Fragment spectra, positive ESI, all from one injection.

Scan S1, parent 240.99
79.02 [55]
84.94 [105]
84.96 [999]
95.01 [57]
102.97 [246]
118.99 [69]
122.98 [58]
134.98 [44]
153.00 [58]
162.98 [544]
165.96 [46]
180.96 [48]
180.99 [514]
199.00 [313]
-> Likely inorganic or metal-containing ion. Observed at 2.2 min.

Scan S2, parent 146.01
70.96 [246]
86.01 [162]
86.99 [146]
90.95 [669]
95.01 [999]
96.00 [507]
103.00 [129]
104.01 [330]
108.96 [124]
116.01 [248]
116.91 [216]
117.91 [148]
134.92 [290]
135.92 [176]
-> Likely inorganic or metal-containing ion. This scan alone may not settle the call. Observed at 2.2 min.

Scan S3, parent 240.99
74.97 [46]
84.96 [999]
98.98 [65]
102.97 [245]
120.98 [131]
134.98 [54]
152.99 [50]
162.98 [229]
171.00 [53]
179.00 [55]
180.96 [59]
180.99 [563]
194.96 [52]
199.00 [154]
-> Likely inorganic or metal-containing ion. Observed at 2.2 min.

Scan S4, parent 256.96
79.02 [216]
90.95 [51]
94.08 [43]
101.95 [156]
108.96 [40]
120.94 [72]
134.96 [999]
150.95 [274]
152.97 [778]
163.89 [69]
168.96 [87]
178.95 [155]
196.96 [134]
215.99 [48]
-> Likely inorganic or metal-containing ion. Observed at 2.3 min.

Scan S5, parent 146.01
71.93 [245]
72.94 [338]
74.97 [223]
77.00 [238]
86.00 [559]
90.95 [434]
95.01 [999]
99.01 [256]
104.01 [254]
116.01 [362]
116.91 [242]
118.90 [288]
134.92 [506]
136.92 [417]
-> Likely inorganic or metal-containing ion. This scan alone may not settle the call. Observed at 2.5 min.

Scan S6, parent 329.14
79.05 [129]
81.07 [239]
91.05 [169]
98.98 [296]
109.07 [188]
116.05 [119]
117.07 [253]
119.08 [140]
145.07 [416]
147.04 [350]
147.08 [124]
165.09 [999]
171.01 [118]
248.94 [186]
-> Ion formula probably C19H21O5+. Observed at 2.6 min.
Possible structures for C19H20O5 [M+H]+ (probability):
- 0.15 CC1OC=CC2C(O)C=C(COC(=O)C=Cc3ccc(O)cc3)C12
- 0.85 other

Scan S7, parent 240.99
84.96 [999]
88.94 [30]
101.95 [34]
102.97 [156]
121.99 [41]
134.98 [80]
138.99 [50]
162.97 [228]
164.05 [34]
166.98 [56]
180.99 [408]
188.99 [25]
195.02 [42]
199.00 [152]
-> Likely inorganic or metal-containing ion. Observed at 2.6 min.

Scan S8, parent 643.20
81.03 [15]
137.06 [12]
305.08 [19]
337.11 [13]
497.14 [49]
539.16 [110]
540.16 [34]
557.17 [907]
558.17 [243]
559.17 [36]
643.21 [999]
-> Tentatively COc1cc(C2Oc3c(OC)cc(C=CC(=O)OCC4OC(OC(C)(C)C(=O)O)C(O)C(O)C4O)cc3C2CO)ccc1O or a related isomer (C30H36O14, [M+Na]+). Observed at 2.6 min.
Possible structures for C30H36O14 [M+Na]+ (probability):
- 0.60 COc1cc(C2Oc3c(OC)cc(C=CC(=O)OCC4OC(OC(C)(C)C(=O)O)C(O)C(O)C4O)cc3C2CO)ccc1O
- 0.40 other

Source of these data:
Instrument: Maxis II HD Bruker q-TOF
Preparation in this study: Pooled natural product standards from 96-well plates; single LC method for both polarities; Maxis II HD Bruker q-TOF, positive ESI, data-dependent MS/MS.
Sample: run type: standard
Title: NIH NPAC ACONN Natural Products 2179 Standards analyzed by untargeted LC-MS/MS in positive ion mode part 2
